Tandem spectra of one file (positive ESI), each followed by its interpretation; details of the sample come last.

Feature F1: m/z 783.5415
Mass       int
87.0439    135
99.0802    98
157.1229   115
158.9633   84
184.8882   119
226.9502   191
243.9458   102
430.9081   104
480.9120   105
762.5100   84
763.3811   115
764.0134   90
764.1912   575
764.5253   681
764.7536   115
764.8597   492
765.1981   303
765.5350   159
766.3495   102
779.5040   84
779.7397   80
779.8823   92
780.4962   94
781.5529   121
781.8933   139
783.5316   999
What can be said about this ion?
Small ions: 157.1229 C9H17O2+, 87.0439 C4H7O2+. No confident formula. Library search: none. Elutes at 566 s.

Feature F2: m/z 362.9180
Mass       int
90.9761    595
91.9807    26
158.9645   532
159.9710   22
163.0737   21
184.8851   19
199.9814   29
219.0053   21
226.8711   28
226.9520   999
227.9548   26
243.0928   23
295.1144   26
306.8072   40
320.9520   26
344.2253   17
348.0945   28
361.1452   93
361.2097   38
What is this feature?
Reads as inorganic or metal-containing ion. Elutes at 581 s.

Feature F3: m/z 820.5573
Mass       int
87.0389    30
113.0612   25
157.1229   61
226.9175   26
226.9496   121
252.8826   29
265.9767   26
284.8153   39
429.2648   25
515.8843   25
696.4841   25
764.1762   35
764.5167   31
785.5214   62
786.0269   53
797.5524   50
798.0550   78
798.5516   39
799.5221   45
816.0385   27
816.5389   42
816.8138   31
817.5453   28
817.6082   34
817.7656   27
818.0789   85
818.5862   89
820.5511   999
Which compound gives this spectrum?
Mass differences fit H2O + NH3 to 785.5214. Small ions: 157.1229 C9H17O2+. No confident formula. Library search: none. Elutes at 576 s.

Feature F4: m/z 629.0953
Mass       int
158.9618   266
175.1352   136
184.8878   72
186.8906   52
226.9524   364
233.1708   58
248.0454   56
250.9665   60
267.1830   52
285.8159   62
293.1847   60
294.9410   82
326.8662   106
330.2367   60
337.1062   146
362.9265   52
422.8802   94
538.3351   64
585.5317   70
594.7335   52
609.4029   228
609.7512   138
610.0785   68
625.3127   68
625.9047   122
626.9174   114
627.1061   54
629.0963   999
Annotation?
Reads as inorganic or metal-containing ion. This scan alone may not settle the call. Elutes at 564 s.

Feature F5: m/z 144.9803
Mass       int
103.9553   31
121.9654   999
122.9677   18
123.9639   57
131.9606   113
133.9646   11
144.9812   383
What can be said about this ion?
Reads as inorganic or metal-containing ion. Elutes at 577 s.

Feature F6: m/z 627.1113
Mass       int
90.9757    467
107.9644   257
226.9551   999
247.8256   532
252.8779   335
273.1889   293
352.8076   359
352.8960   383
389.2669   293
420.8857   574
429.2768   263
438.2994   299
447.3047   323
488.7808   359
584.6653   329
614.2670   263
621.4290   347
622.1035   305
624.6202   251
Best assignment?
Reads as inorganic or metal-containing ion. Elutes at 569 s.

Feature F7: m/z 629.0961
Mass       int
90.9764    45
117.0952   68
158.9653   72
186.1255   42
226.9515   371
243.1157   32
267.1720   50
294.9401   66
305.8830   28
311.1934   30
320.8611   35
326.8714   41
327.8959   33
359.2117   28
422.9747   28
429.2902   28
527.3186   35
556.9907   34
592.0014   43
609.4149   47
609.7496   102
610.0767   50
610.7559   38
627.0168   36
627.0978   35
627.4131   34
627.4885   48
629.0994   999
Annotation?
Reads as inorganic or metal-containing ion. This scan alone may not settle the call. Elutes at 565 s.

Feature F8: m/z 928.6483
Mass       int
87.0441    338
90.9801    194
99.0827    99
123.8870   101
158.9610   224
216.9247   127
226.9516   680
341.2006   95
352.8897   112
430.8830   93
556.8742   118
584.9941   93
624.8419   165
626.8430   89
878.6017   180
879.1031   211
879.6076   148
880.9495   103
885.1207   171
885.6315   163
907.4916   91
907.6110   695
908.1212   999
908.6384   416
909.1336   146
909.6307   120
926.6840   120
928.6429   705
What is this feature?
Mass differences fit HF to 908.6384. Small ions: 87.0441 C4H7O2+. No confident formula. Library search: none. Elutes at 580 s.

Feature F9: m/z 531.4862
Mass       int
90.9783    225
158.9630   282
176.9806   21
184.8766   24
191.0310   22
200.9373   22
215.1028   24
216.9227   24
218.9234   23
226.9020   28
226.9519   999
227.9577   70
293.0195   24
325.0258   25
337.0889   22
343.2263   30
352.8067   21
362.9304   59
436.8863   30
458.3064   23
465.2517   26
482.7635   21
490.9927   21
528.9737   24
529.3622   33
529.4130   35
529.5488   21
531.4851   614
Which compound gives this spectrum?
Ion formula C32H64N2NaO2+; adduct and structure open. Another ion of the same compound would help confirm this. Much of the strong signal is not assigned to this ion. Elutes at 579 s.

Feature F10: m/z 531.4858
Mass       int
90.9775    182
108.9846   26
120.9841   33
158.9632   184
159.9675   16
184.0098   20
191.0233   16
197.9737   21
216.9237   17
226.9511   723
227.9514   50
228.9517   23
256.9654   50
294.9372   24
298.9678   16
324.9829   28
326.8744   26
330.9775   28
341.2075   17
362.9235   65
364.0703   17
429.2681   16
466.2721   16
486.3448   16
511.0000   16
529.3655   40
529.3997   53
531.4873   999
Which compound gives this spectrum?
Ion formula probably C32H64N2NaO2+. Another ion of the same compound would help confirm this. Much of the strong signal is not assigned to this ion. Elutes at 580 s.

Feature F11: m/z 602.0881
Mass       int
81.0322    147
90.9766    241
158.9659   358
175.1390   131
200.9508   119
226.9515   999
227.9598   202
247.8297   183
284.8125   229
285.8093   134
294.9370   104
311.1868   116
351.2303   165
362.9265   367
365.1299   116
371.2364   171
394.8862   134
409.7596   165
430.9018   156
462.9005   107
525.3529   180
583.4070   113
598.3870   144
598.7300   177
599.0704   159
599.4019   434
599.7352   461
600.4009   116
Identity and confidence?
Reads as inorganic or metal-containing ion. Elutes at 558 s.

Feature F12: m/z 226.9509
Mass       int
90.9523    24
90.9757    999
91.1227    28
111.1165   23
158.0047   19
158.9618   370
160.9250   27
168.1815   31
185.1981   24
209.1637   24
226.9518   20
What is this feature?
Reads as inorganic or metal-containing ion. Elutes at 567 s.

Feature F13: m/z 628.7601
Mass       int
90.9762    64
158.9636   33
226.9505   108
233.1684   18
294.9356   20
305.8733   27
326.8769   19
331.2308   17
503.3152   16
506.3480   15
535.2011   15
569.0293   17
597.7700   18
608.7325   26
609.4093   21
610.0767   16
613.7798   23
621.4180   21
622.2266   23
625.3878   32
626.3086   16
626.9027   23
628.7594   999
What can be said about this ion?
Reads as inorganic or metal-containing ion. This scan alone may not settle the call. Elutes at 567 s.

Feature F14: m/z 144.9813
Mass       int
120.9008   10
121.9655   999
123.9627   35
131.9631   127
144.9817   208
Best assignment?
Reads as inorganic or metal-containing ion. Elutes at 564 s.

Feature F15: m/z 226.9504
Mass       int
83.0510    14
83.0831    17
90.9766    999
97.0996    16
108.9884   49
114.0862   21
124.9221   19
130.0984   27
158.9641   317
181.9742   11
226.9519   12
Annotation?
Probably not a sample metabolite as such: salt cluster ion, C3HO4F3Na3+. This scan alone may not settle the call. Elutes at 563 s.

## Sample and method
Organism: Homo sapiens
MS platform: maXis
Study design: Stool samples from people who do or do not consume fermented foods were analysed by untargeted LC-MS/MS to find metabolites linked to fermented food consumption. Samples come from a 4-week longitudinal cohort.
Sample: material: feces
Title: Danone fermentation study
